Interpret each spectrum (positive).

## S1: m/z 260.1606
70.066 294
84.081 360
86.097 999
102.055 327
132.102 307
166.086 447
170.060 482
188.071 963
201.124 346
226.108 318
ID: Ion formula probably C11H22N3O4+. tR 1.7 min.
Annotated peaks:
  70.066 = C4H8N+
  84.081 = C5H10N+
  86.097 = C5H12N+
  102.055 = C4H8NO2+
  132.102 = C6H14NO2+
  166.086 = C9H12NO2+
  201.124 = C9H17N2O3+

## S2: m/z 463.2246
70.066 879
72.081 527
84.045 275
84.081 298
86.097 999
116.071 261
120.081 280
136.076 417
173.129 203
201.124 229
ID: By mass alone: 116.071 C5H10NO2+, 86.097 C5H12N+, 84.081 C5H10N+, 84.045 C4H6NO+, 72.081 C4H10N+, 70.066 C4H8N+. Commonly read as 86.097 (leucine or isoleucine immonium), 84.081 (lysine or pipecolate immonium), 84.045 (glutamate or glutamine fragment), though other structures fit. No formula scored well. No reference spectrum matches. tR 1.8 min.

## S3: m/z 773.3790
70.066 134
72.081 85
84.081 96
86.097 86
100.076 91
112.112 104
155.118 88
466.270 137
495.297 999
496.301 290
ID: By mass alone: 112.112 C7H14N+, 86.097 C5H12N+, 84.081 C5H10N+, 72.081 C4H10N+, 70.066 C4H8N+. No formula scored well. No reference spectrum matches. tR 2.1 min.

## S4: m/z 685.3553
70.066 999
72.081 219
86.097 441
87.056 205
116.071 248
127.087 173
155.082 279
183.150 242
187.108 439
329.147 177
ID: By mass alone: 116.071 C5H10NO2+, 87.056 C3H7N2O+, 86.097 C5H12N+, 72.081 C4H10N+, 70.066 C4H8N+. Commonly read as 86.097 (leucine or isoleucine immonium), 70.066 (proline immonium), though other structures fit. No formula scored well. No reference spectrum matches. tR 2.1 min.

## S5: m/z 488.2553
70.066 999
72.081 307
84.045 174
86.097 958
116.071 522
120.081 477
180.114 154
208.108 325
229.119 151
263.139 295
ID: By mass alone: 116.071 C5H10NO2+, 86.097 C5H12N+, 84.045 C4H6NO+, 72.081 C4H10N+, 70.066 C4H8N+. Commonly read as 86.097 (leucine or isoleucine immonium), 84.045 (glutamate or glutamine fragment), 70.066 (proline immonium), though other structures fit. Tentative formulas, best first: C29H34N3O4+ 0.32. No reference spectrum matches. tR 2.2 min.

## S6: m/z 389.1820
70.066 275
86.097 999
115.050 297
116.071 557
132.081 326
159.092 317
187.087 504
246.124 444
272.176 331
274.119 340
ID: Likely NC(CO)C(=O)NC(Cc1c[nH]c2ccccc12)C(=O)N1CCCC1C(=O)O or a close isomer (C19H24N4O5, [M+H]+). tR 2.3 min.
Candidates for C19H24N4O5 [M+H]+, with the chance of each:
  NC(CO)C(=O)NC(Cc1c[nH]c2ccccc12)C(=O)N1CCCC1C(=O)O (0.74)
  other (0.26)
Annotated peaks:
  70.066 = C4H8N+
  86.097 = C5H12N+
  115.050 = C4H7N2O2+
  116.071 = C5H10NO2+
  132.081 = C9H10N+
  159.092 = C10H11N2+
  187.087 = C11H11N2O+
  246.124 = C13H16N3O2+
  272.176 = C16H22N3O+
  274.119 = C14H16N3O3+

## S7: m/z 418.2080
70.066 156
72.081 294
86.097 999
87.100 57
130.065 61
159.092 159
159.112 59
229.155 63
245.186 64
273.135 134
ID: Likely CC(C)C(NC(=O)C(Cc1c[nH]c2ccccc12)NC(=O)C(N)CC(N)=O)C(=O)O or a close isomer (C20H27N5O5, [M+H]+). tR 2.3 min.
Candidates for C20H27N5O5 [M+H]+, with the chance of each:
  CC(C)C(NC(=O)C(Cc1c[nH]c2ccccc12)NC(=O)C(N)CC(N)=O)C(=O)O (0.73)
  other (0.27)
Annotated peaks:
  70.066 = C4H8N+
  72.081 = C4H10N+
  86.097 = C5H12N+
  130.065 = C9H8N+
  159.092 = C10H11N2+
  159.112 = C7H15N2O2+
  229.155 = C11H21N2O3+
  273.135 = C14H17N4O2+

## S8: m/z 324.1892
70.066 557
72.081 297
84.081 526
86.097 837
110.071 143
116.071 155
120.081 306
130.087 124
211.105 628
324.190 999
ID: Likely formula C14H27N3O4 ([M+Na]+, ion C14H27N3NaO4+). tR 2.3 min.
Annotated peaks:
  70.066 = C4H8N+
  72.081 = C4H10N+
  84.081 = C5H10N+
  86.097 = C5H12N+
  110.071 = C5H8N3+
  116.071 = C5H10NO2+
  130.087 = C6H12NO2+
  211.105 = C8H16N2NaO3+
  324.190 = precursor

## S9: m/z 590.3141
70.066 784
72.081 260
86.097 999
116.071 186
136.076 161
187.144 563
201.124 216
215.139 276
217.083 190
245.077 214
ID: By mass alone: 116.071 C5H10NO2+, 86.097 C5H12N+, 72.081 C4H10N+, 70.066 C4H8N+. Commonly read as 86.097 (leucine or isoleucine immonium), 70.066 (proline immonium), though other structures fit. No formula scored well. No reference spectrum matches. tR 2.3 min.

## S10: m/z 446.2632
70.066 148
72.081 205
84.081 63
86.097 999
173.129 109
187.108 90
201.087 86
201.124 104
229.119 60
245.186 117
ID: By mass alone: 86.097 C5H12N+, 84.081 C5H10N+, 72.081 C4H10N+, 70.066 C4H8N+. Commonly read as 86.097 (leucine or isoleucine immonium), though other structures fit. No formula scored well. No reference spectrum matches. tR 2.3 min.

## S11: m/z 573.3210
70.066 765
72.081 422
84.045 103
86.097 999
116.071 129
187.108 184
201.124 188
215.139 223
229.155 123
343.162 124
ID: By mass alone: 116.071 C5H10NO2+, 86.097 C5H12N+, 84.045 C4H6NO+, 72.081 C4H10N+, 70.066 C4H8N+. Commonly read as 86.097 (leucine or isoleucine immonium), 70.066 (proline immonium), though other structures fit. Tentative formulas, best first: C28H49N2O8S+ 0.10. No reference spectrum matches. tR 2.4 min.

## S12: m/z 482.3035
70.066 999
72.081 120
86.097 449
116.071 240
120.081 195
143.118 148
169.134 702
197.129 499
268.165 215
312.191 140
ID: By mass alone: 116.071 C5H10NO2+, 86.097 C5H12N+, 72.081 C4H10N+, 70.066 C4H8N+. Commonly read as 86.097 (leucine or isoleucine immonium), 70.066 (proline immonium), though other structures fit. No formula scored well. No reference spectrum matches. tR 2.5 min.

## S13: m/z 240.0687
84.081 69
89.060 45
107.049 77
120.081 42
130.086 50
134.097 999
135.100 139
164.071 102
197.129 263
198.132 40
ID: Ion formula probably C11H14NO3S+. tR 2.5 min.
Candidates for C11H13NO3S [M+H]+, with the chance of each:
  CSCCC1C(=O)OCc2ccc(C=O)n21 (0.06)
  2-(N-formylanilino)-3-methylsulfanylpropanoic acid, CSCC(C(=O)O)N(C=O)c1ccccc1 (0.06)
  other (0.88)
Annotated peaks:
  84.081 = C5H10N+
  107.049 = C7H7O+
  134.097 = C9H12N+
  164.071 = C9H10NO2+

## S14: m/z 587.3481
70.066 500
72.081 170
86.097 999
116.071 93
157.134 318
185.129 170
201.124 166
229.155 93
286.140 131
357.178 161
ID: By mass alone: 116.071 C5H10NO2+, 86.097 C5H12N+, 72.081 C4H10N+, 70.066 C4H8N+. Commonly read as 86.097 (leucine or isoleucine immonium), 70.066 (proline immonium), though other structures fit. No formula scored well. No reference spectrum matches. tR 2.6 min.

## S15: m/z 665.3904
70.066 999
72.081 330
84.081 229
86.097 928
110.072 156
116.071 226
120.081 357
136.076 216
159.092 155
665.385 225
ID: By mass alone: 159.092 C10H11N2+, 116.071 C5H10NO2+, 86.097 C5H12N+, 84.081 C5H10N+, 72.081 C4H10N+, 70.066 C4H8N+. Commonly read as 159.092 (tryptophan immonium), 86.097 (leucine or isoleucine immonium), 84.081 (lysine or pipecolate immonium), though other structures fit. No formula scored well. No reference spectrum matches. tR 2.6 min.

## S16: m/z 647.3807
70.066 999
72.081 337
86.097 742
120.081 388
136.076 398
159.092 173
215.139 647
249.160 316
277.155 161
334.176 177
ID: By mass alone: 159.092 C10H11N2+, 86.097 C5H12N+, 72.081 C4H10N+, 70.066 C4H8N+. Commonly read as 159.092 (tryptophan immonium), 86.097 (leucine or isoleucine immonium), 70.066 (proline immonium), though other structures fit. No formula scored well. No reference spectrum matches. tR 2.7 min.

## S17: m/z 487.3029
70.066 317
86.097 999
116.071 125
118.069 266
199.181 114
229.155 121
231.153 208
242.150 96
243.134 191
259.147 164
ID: By mass alone: 116.071 C5H10NO2+, 86.097 C5H12N+, 70.066 C4H8N+. Commonly read as 86.097 (leucine or isoleucine immonium), 70.066 (proline immonium), though other structures fit. No formula scored well. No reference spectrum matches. tR 2.8 min.

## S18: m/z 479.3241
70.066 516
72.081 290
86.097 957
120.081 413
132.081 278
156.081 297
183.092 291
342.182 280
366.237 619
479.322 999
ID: By mass alone: 156.081 C11H10N+, 132.081 C9H10N+, 86.097 C5H12N+, 72.081 C4H10N+, 70.066 C4H8N+. Commonly read as 70.066 (proline immonium), though other structures fit. No formula scored well. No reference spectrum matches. tR 2.9 min.

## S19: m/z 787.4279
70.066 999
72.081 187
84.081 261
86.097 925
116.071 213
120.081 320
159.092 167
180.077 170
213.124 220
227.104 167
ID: By mass alone: 159.092 C10H11N2+, 116.071 C5H10NO2+, 86.097 C5H12N+, 84.081 C5H10N+, 72.081 C4H10N+, 70.066 C4H8N+. Commonly read as 159.092 (tryptophan immonium), 84.081 (lysine or pipecolate immonium), 70.066 (proline immonium), though other structures fit. No formula scored well. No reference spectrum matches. tR 2.9 min.

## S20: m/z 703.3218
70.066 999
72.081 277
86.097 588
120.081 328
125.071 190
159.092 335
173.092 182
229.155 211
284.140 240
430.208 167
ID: [M+H]+ of C35H42N8O8; a weak lead is NC(=O)CCC(NC(=O)C(Cc1c[nH]c2ccccc12)NC(=O)C1CCCN1C(=O)C(Cc1c[nH]c2ccccc12)NC(=O)C(N)CO)C(=O)O or something close to it. Class: Polypeptides. A better scan would help confirm this. tR 2.9 min.
Candidates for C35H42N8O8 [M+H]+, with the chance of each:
  NC(=O)CCC(NC(=O)C(Cc1c[nH]c2ccccc12)NC(=O)C1CCCN1C(=O)C(Cc1c[nH]c2ccccc12)NC(=O)C(N)CO)C(=O)O (0.64)
  other (0.36)
Annotated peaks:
  70.066 = C4H8N+
  72.081 = C4H10N+
  86.097 = C5H12N+
  125.071 = C6H9N2O+
  159.092 = C10H11N2+
  173.092 = C7H13N2O3+
  229.155 = C11H21N2O3+
  284.140 = C16H18N3O2+
  430.208 = C21H28N5O5+

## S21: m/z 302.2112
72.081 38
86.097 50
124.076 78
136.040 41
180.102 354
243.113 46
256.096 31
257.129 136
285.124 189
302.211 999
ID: By mass alone: 86.097 C5H12N+, 72.081 C4H10N+. No formula scored well. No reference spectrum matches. tR 3.1 min.

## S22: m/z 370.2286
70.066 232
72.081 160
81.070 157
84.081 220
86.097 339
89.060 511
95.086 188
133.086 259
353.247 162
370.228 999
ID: By mass alone: 95.086 C7H11+, 89.060 C4H9O2+, 86.097 C5H12N+, 84.081 C5H10N+, 81.070 C6H9+, 72.081 C4H10N+, 70.066 C4H8N+. Commonly read as 89.060 (polyethylene glycol unit), 86.097 (leucine or isoleucine immonium), 84.081 (lysine or pipecolate immonium), though other structures fit. No formula scored well. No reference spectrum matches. tR 3.2 min.

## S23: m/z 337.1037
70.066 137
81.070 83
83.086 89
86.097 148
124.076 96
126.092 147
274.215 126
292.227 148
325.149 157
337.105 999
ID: By mass alone: 124.076 C7H10NO+, 86.097 C5H12N+, 83.086 C6H11+, 81.070 C6H9+, 70.066 C4H8N+. Commonly read as 86.097 (leucine or isoleucine immonium), 70.066 (proline immonium), though other structures fit. No formula scored well. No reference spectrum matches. tR 3.2 min.

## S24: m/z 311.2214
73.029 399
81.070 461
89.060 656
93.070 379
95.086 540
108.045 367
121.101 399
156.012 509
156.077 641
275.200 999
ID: Mass differences fit 2 H2O to 275.200. By mass alone: 121.101 C9H13+, 108.045 C6H6NO+, 95.086 C7H11+, 93.070 C7H9+, 89.060 C4H9O2+, 81.070 C6H9+, 73.029 C3H5O2+. Commonly read as 89.060 (polyethylene glycol unit), though other structures fit. No formula scored well. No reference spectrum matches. tR 3.3 min.

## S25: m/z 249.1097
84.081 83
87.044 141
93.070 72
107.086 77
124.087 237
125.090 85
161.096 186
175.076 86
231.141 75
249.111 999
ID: By mass alone: 107.086 C8H11+, 93.070 C7H9+, 87.044 C4H7O2+, 84.081 C5H10N+. Commonly read as 84.081 (lysine or pipecolate immonium), though other structures fit. No formula scored well. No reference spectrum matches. tR 3.4 min.

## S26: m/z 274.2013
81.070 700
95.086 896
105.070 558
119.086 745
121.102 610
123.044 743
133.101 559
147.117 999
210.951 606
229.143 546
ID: Ion formula probably C14H28NO4+. tR 3.5 min.
Annotated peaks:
  81.070 = C6H9+
  95.086 = C7H11+
  105.070 = C8H9+
  119.086 = C9H11+
  121.102 = C9H13+
  123.044 = C7H7O2+
  133.101 = C10H13+
  147.117 = C11H15+
  229.143 = C12H21O4+

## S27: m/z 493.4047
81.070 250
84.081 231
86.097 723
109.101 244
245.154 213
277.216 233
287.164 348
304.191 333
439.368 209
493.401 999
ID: By mass alone: 109.101 C8H13+, 86.097 C5H12N+, 84.081 C5H10N+, 81.070 C6H9+. Commonly read as 86.097 (leucine or isoleucine immonium), 84.081 (lysine or pipecolate immonium), though other structures fit. No formula scored well. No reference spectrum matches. tR 3.5 min.

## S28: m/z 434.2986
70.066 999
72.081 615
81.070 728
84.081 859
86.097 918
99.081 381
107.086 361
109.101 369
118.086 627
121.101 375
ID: By mass alone: 121.101 C9H13+, 118.086 C5H12NO2+, 109.101 C8H13+, 107.086 C8H11+, 86.097 C5H12N+, 84.081 C5H10N+, 81.070 C6H9+, 72.081 C4H10N+, 70.066 C4H8N+. Commonly read as 86.097 (leucine or isoleucine immonium), 84.081 (lysine or pipecolate immonium), 70.066 (proline immonium), though other structures fit. No formula scored well. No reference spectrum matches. tR 3.5 min.

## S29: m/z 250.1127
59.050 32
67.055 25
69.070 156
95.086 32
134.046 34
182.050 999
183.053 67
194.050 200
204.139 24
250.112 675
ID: Tentatively N-(3-methylbut-2-enyl)-2-methylsulfanyl-7H-purin-6-amine, CSc1nc(NCC=C(C)C)c2[nH]cnc2n1 (C11H15N5S, [M+H]+). tR 3.6 min.
Candidates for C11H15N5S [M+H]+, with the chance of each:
  N-(3-methylbut-2-enyl)-2-methylsulfanyl-7H-purin-6-amine, CSc1nc(NCC=C(C)C)c2[nH]cnc2n1 (0.61)
  other (0.39)
Annotated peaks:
  69.070 = C5H9+
  182.050 = C6H8N5S+
  194.050 = C7H8N5S+
  250.112 = precursor

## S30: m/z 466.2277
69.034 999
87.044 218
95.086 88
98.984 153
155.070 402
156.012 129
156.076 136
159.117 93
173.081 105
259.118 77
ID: By mass alone: 159.117 C12H15+, 95.086 C7H11+, 87.044 C4H7O2+, 69.034 C4H5O+. No formula scored well. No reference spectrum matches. tR 3.7 min.

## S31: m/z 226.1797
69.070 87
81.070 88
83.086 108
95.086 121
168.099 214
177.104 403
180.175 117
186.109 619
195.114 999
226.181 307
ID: Ion formula probably C13H24NO2+. Some main peaks are unassigned, so the spectrum may be mixed. tR 3.7 min.

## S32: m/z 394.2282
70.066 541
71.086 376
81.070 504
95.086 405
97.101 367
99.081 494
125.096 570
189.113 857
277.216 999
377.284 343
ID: Ion formula probably C18H36NO6S+. A better scan would help confirm this. tR 3.8 min.
Annotated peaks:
  71.086 = C5H11+
  81.070 = C6H9+
  95.086 = C7H11+
  97.101 = C7H13+
  99.081 = C6H11O+
  125.096 = C8H13O+
  189.113 = C9H17O4+

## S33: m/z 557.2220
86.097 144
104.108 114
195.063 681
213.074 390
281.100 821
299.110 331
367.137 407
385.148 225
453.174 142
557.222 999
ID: By mass alone: 104.108 C5H14NO+, 86.097 C5H12N+. Commonly read as 86.097 (leucine or isoleucine immonium), though other structures fit. No formula scored well. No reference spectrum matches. tR 4.1 min.

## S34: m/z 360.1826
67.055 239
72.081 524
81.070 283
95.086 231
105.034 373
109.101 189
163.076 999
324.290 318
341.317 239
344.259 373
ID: Ion formula probably C20H26NO5+. tR 4.1 min.
Annotated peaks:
  67.055 = C5H7+
  81.070 = C6H9+
  95.086 = C7H11+
  105.034 = C7H5O+
  109.101 = C8H13+
  163.076 = C10H11O2+

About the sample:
Sample origin: Mus musculus
Instrument: QExactive
Time: 1 week
Strain: DBA/2J
Material: feces
Dataset: Mouse Paroxetine administration
